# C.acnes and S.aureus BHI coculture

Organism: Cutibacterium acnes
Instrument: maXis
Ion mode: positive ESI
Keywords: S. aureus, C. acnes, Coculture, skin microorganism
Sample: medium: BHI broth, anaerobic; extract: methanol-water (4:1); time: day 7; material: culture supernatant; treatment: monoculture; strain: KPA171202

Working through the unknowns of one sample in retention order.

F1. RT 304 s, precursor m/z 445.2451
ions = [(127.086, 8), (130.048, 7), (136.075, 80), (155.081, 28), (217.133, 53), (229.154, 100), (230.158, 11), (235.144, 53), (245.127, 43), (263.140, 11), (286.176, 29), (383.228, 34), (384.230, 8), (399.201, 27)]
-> Precursor loses C2H6O to 399.201. Fragments with one fitting formula: 155.081 C7H11N2O2+.

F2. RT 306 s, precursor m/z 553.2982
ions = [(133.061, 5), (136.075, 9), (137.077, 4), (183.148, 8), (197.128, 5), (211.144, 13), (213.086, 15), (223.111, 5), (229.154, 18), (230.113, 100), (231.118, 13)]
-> Ion formula probably C25H41N6O8+. Confidence 0.74.
Annotated peaks: 136.075 C8H10NO+ | 183.148 C10H19N2O+ | 197.128 C10H17N2O2+ | 211.144 C11H19N2O2+ | 223.111 C16H15O+ | 229.154 C11H21N2O3+ | 230.113 C9H16N3O4+

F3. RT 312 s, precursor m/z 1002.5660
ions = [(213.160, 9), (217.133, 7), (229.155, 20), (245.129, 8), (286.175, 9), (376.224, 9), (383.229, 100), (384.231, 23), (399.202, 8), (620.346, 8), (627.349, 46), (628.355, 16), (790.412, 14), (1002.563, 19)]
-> Likely formula C52H75N9O11 ([M+H]+, ion C52H76N9O11+). Confidence 0.88.
Annotated peaks: 213.160 C11H21N2O2+ | 217.133 C13H17N2O+ | 383.229 C19H27N8O+ | 1002.563 C52H76N9O11+ (precursor)

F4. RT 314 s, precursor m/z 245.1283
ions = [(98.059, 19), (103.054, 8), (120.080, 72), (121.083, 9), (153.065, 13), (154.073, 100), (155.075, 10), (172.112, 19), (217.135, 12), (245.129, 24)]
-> Likely cyclo(L-Phe-D-Pro), O=C1NC(Cc2ccccc2)C(=O)N2CCCC12 or a close isomer (C14H16N2O2, [M+H]+). Likely class: Carboxylic acids and derivatives. Confidence 0.84.
Candidates for C14H16N2O2 [M+H]+, with the chance of each: cyclo(L-Phe-D-Pro), O=C1NC(Cc2ccccc2)C(=O)N2CCCC12 0.84 | something else 0.16
Annotated peaks: 98.059 C5H8NO+ (C9H9NO lost) | 103.054 C8H7+ (C6H10N2O2 lost) | 120.080 C8H10N+ (C6H7NO2 lost) | 153.065 C7H9N2O2+ (C7H8 lost) | 154.073 C7H10N2O2+• | 245.129 C14H17N2O2+ (precursor)

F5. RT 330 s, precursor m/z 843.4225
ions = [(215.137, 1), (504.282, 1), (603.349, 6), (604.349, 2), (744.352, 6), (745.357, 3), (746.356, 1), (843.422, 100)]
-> Likely formula C38H60N8O12 ([M+Na]+, ion C38H60N8NaO12+). This ion alone may not settle the call. Confidence 0.86.
Annotated peaks: 215.137 C10H19N2O3+ | 843.422 C38H60N8NaO12+ (precursor)

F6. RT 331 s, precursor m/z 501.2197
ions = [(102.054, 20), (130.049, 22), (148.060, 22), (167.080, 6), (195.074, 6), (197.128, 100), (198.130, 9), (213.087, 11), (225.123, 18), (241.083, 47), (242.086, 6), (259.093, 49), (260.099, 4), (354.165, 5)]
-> Likely formula C21H32N4O10 ([M+H]+, ion C21H33N4O10+). Likely class: Polypeptides. Confidence 0.89.
Candidates for C21H32N4O10 [M+H]+, with the chance of each: CC(C)CC(NC(=O)C1CCC(=O)N1)C(=O)NC(CCC(=O)O)C(=O)NC(CCC(=O)O)C(=O)O (in silico) 0.08 | CCC(C)C(NC(=O)C1CCC(=O)N1)C(=O)NC(CCC(=O)O)C(=O)NC(CCC(=O)O)C(=O)O (in silico) 0.07 | something else 0.85
Annotated peaks: 102.054 C4H8NO2+ | 130.049 C5H8NO3+ | 148.060 C5H10NO4+ | 167.080 C8H11N2O2+ | 197.128 C10H17N2O2+ | 213.087 C9H13N2O4+ | 225.123 C11H17N2O3+ | 241.083 C13H11N3O2+• | 259.093 C13H13N3O3+• | 354.165 C16H24N3O6+ (C5H9NO4 lost)

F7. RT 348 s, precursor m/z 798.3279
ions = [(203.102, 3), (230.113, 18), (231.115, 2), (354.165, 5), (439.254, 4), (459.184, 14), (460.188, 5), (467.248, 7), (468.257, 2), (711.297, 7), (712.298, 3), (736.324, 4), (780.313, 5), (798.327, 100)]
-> Ion formula probably C35H49N7NaO13+. Confidence 0.51.
Annotated peaks: 230.113 C9H16N3O4+ | 711.297 C34H43N6O11+ (CH6NNaO2 lost) | 736.324 C34H47N7NaO10+ (CH2O3 lost) | 780.313 C35H47N7NaO12+ (H2O lost) | 798.327 C35H49N7NaO13+ (precursor)

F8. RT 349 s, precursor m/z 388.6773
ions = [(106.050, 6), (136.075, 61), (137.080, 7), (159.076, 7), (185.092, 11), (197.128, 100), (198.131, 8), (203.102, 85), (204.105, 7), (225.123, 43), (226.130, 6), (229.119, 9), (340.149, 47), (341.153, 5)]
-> Fragments with one fitting formula: 159.076 C6H11N2O3+, 106.050 C3H8NO3+.

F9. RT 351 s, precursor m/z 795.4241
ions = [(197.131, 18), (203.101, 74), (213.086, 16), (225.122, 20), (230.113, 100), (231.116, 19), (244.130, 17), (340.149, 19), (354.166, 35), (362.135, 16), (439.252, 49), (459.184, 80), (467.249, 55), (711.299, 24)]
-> Likely formula C36H58N8O12 ([M+H]+, ion C36H59N8O12+). This scan alone may not settle the call. Confidence 0.73.
Annotated peaks: 197.131 C15H17+ | 203.101 C8H15N2O4+ | 213.086 C9H13N2O4+ | 225.122 C11H17N2O3+ | 230.113 C9H16N3O4+ | 244.130 C11H14N7+

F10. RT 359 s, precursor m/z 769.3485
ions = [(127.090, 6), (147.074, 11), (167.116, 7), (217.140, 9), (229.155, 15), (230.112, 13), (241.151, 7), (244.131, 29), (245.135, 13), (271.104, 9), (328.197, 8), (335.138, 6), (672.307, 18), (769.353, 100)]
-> Likely formula C39H50N6O9 ([M+Na]+, ion C39H50N6NaO9+). This ion alone may not settle the call. Confidence 0.82.
Annotated peaks: 167.116 C7H13N5+• | 229.155 C14H22NaO+ | 230.112 C9H16N3O4+ | 241.151 C10H22N2NaO3+ | 271.104 C13H16N2NaO3+ | 769.353 C39H50N6NaO9+ (precursor)

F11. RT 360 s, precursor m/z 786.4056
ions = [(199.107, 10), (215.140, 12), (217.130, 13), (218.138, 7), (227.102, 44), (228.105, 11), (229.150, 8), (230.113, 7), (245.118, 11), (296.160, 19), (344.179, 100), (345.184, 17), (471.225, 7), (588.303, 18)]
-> Likely formula C38H55N7O11 ([M+H]+, ion C38H56N7O11+). Confidence 0.76.
Annotated peaks: 199.107 C9H15N2O3+ | 215.140 C13H17N3+• | 218.138 C10H20NO4+ | 245.118 C18H15N+• | 344.179 C15H26N3O6+ | 471.225 C29H31N2O4+

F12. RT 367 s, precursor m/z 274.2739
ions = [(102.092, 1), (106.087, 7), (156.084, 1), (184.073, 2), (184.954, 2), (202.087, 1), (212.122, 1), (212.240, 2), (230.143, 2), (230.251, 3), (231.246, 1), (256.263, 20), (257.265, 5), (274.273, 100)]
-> Likely formula C16H35NO2 ([M+H]+, ion C16H36NO2+). This scan alone may not settle the call. Confidence 0.84.
Candidates, with the chance of each: Palmitic acid, CCCCCCCCCCCCCCCC(=O)O as [M+NH4]+ 0.14 | Lauryldiethanolamine, CCCCCCCCCCCCN(CCO)CCO as [M+H]+ 0.06 | something else 0.80
Annotated peaks: 106.087 C4H12NO2+ (C12H24 lost) | 256.263 C16H34NO+ (H2O lost) | 274.273 C16H36NO2+ (precursor)

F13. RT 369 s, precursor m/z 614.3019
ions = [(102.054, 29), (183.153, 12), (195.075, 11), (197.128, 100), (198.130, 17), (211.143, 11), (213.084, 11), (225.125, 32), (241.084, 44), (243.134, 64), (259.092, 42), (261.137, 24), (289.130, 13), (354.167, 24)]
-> Ion formula probably C27H44N5O11+. This scan alone may not settle the call. Confidence 0.89.
Annotated peaks: 195.075 C9H11N2O3+ | 197.128 C10H17N2O2+ | 211.143 C11H19N2O2+ | 225.125 C14H15N3+• | 241.084 C15H13O3+ | 259.092 C10H15N2O6+ | 261.137 C18H17N2+ | 354.167 C18H26O7+•

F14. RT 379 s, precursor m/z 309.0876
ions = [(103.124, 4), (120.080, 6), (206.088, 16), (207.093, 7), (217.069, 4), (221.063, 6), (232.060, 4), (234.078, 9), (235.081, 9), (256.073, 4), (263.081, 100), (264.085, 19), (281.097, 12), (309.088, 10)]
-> Likely formula C17H12N2O4 ([M+H]+, ion C17H13N2O4+). This scan alone may not settle the call. Confidence 0.82.
Candidates for C17H12N2O4 [M+H]+, with the chance of each: Flazin, O=C(O)c1cc2c([nH]c3ccccc32)c(-c2ccc(CO)o2)n1 0.48 | O=C1c2ncccc2-c2[nH]c(=O)c3cc(CO)c(CO)cc3c21 0.06 | something else 0.46
Annotated peaks: 232.060 C12H10NO4+ (C5H3N lost) | 263.081 C16H11N2O2+ (CH2O2 lost) | 309.088 C17H13N2O4+ (precursor)

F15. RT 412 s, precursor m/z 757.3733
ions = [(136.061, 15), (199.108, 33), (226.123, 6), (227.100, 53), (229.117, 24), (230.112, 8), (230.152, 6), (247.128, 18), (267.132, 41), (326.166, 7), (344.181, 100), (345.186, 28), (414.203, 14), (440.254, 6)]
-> Ion formula probably C37H53N6O11+. Confidence 0.78.
Annotated peaks: 226.123 C15H16NO+ | 229.117 C10H17N2O4+ | 230.112 C9H16N3O4+ | 230.152 C15H20NO+ | 267.132 C13H19N2O4+ | 326.166 C10H24N5O7+

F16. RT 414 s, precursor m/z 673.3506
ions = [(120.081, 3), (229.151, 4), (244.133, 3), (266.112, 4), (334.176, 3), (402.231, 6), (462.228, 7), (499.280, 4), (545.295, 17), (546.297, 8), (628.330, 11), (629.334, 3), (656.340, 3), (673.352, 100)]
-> Likely formula C31H50N6O9 ([M+Na]+, ion C31H50N6NaO9+). This scan alone may not settle the call. Confidence 0.71.
Annotated peaks: 120.081 C8H10N+ | 229.151 C9H22N2NaO3+ | 244.133 C15H18NO2+ | 266.112 C12H16N3O4+ | 402.231 C15H33N5NaO6+ | 545.295 C28H41N4O7+ (C3H9N2NaO2 lost) | 628.330 C30H47N5NaO8+ (CH3NO lost) | 673.352 C31H50N6NaO9+ (precursor)

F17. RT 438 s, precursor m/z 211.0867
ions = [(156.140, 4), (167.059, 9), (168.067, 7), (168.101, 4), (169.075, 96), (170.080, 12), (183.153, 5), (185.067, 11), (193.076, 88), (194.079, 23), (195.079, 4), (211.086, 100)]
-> Precursor loses H2O to 193.076, C2H2O to 169.075.

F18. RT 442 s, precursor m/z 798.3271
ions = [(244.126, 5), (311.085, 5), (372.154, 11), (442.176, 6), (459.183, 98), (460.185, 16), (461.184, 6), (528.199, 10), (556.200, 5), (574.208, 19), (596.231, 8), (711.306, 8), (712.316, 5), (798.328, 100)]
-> Likely formula C35H49N7O13 ([M+Na]+, ion C35H49N7NaO13+). Likely class: Polypeptides. This ion alone may not settle the call. Confidence 0.88.
Annotated peaks: 244.126 C8H19N3NaO4+ | 798.328 C35H49N7NaO13+ (precursor)

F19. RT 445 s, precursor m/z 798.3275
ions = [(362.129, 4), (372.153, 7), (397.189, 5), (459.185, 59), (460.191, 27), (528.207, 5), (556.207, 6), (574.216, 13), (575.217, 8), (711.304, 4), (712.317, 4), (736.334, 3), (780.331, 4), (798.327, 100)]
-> Likely formula C35H49N7O13 ([M+Na]+, ion C35H49N7NaO13+). Likely class: Polypeptides. This ion alone may not settle the call. Confidence 0.89.
Annotated peaks: 712.317 C35H46N5O11+ (H3N2NaO2 lost) | 798.327 C35H49N7NaO13+ (precursor)

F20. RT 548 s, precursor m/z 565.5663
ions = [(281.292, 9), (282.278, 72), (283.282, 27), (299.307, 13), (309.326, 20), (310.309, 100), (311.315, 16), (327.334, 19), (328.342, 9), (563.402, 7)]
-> Likely N-[2-(hexadecanoylamino)ethyl]octadecanamide, CCCCCCCCCCCCCCCCCC(=O)NCCNC(=O)CCCCCCCCCCCCCCC or a close isomer (C36H72N2O2, [M+H]+). Likely class: Fatty Acyls. This scan alone may not settle the call. Confidence 0.74.
Candidates for C36H72N2O2 [M+H]+, with the chance of each: N-[2-(hexadecanoylamino)ethyl]octadecanamide, CCCCCCCCCCCCCCCCCC(=O)NCCNC(=O)CCCCCCCCCCCCCCC 0.74 | something else 0.26
Annotated peaks: 282.278 C18H36NO+ | 309.326 C20H41N2+ | 310.309 C20H40NO+ | 327.334 C20H43N2O+

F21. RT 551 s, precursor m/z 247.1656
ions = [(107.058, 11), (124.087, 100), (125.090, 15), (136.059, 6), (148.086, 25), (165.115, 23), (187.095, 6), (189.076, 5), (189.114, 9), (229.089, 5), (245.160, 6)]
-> Ion formula probably C12H19N6+. This scan alone may not settle the call. Confidence 0.90.
Annotated peaks: 124.087 C6H10N3+ (C6H9N3 lost) | 148.086 C8H10N3+ (C4H9N3 lost)

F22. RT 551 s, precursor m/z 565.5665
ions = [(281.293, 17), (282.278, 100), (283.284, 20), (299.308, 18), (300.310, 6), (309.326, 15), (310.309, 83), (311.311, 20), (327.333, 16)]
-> Likely N-[2-(hexadecanoylamino)ethyl]octadecanamide, CCCCCCCCCCCCCCCCCC(=O)NCCNC(=O)CCCCCCCCCCCCCCC or a close isomer (C36H72N2O2, [M+H]+). Likely class: Fatty Acyls. This scan alone may not settle the call. Confidence 0.74.
Candidates for C36H72N2O2 [M+H]+, with the chance of each: N-[2-(hexadecanoylamino)ethyl]octadecanamide, CCCCCCCCCCCCCCCCCC(=O)NCCNC(=O)CCCCCCCCCCCCCCC 0.74 | something else 0.26
Annotated peaks: 281.293 C18H37N2+ | 282.278 C18H36NO+ | 309.326 C20H41N2+ | 310.309 C20H40NO+

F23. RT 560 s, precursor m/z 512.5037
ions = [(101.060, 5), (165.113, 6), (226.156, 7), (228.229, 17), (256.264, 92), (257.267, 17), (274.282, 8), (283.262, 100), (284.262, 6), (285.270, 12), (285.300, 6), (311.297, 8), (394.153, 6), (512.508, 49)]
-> The ion is C32H66NO3+. This scan alone may not settle the call.

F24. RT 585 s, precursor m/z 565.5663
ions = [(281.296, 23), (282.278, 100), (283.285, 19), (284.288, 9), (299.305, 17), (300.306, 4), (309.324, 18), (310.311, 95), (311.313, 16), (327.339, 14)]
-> The ion is C36H73N2O2+. This scan alone may not settle the call.

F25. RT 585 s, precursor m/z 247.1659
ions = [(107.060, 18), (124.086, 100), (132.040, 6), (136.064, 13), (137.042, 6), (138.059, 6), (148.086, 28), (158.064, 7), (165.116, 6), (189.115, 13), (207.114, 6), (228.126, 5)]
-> The ion is C12H19N6+. This scan alone may not settle the call. Confidence 0.93.
Annotated peaks: 107.060 C6H7N2+ (C6H12N4 lost) | 124.086 C6H10N3+ (C6H9N3 lost) | 148.086 C8H10N3+ (C4H9N3 lost)

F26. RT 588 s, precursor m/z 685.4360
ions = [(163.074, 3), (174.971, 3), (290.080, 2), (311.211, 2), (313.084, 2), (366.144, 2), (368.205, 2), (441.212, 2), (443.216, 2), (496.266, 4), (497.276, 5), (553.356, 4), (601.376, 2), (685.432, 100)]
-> Ion formula probably C42H63NaO4P+. This ion alone may not settle the call.

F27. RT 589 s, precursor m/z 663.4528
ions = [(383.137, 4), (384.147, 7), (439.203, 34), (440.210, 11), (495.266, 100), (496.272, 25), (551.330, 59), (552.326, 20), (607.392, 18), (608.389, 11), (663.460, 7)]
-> The ion is C42H64O4P+.

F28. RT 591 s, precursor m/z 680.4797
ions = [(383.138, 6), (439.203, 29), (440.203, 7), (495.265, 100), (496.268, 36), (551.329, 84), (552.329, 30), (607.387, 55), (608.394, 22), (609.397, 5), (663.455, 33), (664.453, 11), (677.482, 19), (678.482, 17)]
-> [M+NH4]+ of C42H63O4P, probably Tris(2,4-di-tert-butylphenyl)phosphate, CC(C)(C)c1ccc(OP(=O)(Oc2ccc(C(C)(C)C)cc2C(C)(C)C)Oc2ccc(C(C)(C)C)cc2C(C)(C)C)c(C(C)(C)C)c1.

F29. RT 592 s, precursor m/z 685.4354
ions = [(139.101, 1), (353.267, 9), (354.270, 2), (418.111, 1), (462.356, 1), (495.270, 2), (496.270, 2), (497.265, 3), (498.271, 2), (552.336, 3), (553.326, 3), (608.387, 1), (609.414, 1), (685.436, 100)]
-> Ion formula probably C42H63NaO4P+. This ion alone may not settle the call.
